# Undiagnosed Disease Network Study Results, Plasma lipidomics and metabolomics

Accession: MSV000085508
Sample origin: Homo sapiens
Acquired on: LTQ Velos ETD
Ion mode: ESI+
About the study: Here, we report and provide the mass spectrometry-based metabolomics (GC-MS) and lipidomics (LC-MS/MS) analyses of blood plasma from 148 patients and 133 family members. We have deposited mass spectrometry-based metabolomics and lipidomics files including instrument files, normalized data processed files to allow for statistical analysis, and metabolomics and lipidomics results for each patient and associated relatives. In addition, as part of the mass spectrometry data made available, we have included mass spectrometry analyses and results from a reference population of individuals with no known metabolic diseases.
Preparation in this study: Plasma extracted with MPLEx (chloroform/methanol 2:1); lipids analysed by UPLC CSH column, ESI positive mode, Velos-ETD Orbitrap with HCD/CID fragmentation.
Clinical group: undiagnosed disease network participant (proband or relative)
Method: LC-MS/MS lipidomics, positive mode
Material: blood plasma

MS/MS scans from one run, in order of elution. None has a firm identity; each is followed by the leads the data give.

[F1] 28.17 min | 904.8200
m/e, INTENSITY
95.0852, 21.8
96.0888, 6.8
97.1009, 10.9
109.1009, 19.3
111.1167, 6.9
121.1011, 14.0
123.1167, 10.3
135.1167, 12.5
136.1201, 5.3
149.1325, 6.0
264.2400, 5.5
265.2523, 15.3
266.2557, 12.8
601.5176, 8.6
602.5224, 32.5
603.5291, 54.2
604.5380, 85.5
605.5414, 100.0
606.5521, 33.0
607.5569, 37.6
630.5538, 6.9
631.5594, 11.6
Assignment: Tentative composition C57H108NO6+. The selected precursor is its M+2 isotope peak.

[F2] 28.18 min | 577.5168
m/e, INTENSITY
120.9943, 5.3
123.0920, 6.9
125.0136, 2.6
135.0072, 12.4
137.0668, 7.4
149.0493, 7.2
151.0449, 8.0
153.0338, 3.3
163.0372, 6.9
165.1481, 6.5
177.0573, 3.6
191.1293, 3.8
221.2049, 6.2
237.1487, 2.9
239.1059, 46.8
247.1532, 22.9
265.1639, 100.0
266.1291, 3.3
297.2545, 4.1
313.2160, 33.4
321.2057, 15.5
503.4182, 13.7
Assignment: The ion is C37H69O4+. A better scan would help confirm this.

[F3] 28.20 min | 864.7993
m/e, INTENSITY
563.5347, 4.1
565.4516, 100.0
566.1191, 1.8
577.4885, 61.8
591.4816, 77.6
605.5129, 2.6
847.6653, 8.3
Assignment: The ion is C54H106NO6+. A better scan would help confirm this. Some main peaks are unassigned, so the spectrum may be mixed.

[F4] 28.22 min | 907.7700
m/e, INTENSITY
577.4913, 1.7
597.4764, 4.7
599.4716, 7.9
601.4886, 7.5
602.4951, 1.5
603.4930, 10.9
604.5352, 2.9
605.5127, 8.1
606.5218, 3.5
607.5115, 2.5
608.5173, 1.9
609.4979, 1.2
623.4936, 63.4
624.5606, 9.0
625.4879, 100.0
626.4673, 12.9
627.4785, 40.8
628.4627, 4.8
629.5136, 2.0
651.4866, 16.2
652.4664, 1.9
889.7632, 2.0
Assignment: Tentative composition C57H104NaO6+. Some main peaks are unassigned, so the spectrum may be mixed.

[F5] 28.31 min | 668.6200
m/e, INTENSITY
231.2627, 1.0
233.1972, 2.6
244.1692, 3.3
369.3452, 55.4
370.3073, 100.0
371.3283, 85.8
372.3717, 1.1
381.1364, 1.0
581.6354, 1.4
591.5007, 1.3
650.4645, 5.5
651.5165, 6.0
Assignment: Tentative composition C41H82NO5+. A better scan would help confirm this.

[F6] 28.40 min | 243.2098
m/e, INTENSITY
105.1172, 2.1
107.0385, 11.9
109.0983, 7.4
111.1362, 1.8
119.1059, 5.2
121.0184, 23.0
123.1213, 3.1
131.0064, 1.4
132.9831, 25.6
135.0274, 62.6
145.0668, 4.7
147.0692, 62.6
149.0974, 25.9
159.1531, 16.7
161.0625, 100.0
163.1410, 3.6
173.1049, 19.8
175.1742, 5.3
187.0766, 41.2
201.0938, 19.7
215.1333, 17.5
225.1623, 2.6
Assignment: The ion is C18H27+. A better scan would help confirm this. Some main peaks are unassigned, so the spectrum may be mixed.

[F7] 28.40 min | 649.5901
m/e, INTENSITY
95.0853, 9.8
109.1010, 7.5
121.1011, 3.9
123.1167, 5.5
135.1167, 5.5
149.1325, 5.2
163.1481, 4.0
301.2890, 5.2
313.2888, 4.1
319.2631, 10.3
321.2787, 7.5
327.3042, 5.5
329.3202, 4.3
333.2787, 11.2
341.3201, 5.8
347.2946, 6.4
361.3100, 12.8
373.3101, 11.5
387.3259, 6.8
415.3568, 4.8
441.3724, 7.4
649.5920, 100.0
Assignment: Tentative composition C45H77O2+.

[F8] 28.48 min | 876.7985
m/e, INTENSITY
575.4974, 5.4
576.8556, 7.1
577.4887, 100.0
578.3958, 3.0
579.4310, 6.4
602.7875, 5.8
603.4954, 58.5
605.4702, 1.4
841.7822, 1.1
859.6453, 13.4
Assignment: Tentative composition C55H106NO6+. A better scan would help confirm this. Some main peaks are unassigned, so the spectrum may be mixed.

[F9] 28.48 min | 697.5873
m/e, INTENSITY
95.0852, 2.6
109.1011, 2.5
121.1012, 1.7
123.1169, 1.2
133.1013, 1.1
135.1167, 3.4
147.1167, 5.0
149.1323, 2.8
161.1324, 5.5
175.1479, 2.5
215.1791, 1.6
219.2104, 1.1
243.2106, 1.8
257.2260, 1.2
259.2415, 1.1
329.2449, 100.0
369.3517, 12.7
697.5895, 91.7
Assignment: C47H78NaO2+; most likely C47H78O2 as [M+Na]+. No structure assigned. Likely class: Steroids and steroid derivatives.

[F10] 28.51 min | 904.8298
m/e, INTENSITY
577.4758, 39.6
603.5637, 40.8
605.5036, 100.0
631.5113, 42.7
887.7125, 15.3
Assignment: Tentative composition C57H110NO6+.

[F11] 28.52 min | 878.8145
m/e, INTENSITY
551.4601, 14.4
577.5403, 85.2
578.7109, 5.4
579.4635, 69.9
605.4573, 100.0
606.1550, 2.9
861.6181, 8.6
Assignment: Tentative composition C55H108NO6+. Some main peaks are unassigned, so the spectrum may be mixed.

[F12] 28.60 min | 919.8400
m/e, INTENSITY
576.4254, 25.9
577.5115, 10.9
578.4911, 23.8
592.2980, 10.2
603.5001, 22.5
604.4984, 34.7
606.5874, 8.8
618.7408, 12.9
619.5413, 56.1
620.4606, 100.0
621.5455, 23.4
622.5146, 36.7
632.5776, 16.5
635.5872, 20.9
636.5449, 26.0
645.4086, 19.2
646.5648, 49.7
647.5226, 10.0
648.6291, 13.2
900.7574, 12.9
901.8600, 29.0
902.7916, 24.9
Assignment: Tentative composition C57H111N2O6+. Another ion of the same compound would help confirm this.

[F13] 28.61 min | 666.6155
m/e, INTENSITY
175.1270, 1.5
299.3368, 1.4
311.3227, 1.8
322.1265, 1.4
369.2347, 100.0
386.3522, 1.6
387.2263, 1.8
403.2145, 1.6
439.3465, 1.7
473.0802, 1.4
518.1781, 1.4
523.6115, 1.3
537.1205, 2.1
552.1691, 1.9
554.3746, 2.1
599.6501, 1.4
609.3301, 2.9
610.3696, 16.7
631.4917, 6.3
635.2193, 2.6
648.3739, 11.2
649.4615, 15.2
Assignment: The ion is C45H80NO2+. A better scan would help confirm this. Some main peaks are unassigned, so the spectrum may be mixed.

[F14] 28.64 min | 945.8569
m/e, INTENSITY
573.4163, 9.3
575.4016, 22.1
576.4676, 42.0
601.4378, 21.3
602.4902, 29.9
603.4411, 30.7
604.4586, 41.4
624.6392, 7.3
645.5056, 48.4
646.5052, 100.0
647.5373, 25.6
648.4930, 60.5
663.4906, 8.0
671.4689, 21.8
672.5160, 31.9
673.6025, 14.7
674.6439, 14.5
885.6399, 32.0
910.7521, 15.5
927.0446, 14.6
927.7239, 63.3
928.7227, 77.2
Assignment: Tentative composition C59H113N2O6+. Another ion of the same compound would help confirm this. Some main peaks are unassigned, so the spectrum may be mixed.

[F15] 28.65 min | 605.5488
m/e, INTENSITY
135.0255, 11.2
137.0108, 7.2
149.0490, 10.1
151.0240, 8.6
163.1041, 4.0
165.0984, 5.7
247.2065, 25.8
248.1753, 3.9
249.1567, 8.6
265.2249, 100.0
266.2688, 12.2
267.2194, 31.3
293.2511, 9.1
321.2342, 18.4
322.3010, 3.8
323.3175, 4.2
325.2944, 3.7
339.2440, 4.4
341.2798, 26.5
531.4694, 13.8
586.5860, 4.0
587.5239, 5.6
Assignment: The ion is C39H73O4+. A better scan would help confirm this.

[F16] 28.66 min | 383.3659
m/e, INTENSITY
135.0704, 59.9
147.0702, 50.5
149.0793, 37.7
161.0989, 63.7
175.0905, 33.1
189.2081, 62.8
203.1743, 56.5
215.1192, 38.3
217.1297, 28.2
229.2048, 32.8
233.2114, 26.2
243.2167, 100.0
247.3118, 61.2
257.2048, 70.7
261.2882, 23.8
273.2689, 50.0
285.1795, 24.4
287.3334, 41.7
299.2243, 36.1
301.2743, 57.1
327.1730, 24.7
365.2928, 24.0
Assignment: The ion is C28H47+. A better scan would help confirm this. Some main peaks are unassigned, so the spectrum may be mixed.

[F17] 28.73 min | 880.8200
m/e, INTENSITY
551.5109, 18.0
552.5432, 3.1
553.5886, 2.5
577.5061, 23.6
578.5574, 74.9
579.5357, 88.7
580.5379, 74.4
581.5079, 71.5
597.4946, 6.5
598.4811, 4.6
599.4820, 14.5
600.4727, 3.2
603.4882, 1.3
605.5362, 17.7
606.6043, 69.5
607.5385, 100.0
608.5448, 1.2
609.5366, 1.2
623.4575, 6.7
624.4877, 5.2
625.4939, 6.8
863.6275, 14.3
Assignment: Tentative composition C55H108NO6+. The selected precursor is its M+2 isotope peak.

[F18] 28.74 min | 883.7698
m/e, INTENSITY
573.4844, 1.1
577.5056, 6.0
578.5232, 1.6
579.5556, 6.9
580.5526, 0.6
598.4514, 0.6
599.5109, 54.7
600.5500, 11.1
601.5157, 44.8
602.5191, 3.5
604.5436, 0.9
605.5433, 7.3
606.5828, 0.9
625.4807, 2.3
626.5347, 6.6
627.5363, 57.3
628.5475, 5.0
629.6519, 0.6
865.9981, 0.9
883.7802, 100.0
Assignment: The ion is C55H104NaO6+. A better scan would help confirm this.

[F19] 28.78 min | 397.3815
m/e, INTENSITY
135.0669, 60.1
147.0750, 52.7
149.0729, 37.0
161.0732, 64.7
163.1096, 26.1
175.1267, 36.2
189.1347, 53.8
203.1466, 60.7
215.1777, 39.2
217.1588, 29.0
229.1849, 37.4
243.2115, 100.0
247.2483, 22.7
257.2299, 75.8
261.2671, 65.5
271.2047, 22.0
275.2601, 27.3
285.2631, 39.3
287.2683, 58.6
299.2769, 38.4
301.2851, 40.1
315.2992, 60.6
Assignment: Tentative composition C29H49+. Some main peaks are unassigned, so the spectrum may be mixed.

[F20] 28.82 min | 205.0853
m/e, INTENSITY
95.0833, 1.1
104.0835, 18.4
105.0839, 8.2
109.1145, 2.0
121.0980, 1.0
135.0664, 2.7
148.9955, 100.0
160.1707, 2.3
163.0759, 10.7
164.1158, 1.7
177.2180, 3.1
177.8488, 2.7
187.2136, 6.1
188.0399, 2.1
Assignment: The ion is C12H13O3+. A better scan would help confirm this. Some main peaks are unassigned, so the spectrum may be mixed.

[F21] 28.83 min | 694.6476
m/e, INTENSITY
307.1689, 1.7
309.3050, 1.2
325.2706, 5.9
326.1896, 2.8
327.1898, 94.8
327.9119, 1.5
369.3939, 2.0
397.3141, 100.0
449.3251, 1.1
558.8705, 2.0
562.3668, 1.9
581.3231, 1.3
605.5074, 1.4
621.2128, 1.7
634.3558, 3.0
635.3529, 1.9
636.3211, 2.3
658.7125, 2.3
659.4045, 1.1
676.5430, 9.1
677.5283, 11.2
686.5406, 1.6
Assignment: Tentative composition C47H84NO2+. A better scan would help confirm this. Some main peaks are unassigned, so the spectrum may be mixed.

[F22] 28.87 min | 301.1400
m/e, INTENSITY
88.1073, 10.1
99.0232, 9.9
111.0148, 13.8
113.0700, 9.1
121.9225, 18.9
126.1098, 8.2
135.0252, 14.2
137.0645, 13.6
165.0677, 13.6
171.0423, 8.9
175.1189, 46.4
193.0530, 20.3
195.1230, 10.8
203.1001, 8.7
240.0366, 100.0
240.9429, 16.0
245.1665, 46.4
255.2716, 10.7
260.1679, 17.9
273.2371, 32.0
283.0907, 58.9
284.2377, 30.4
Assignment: Tentative composition C16H22NaO4+.
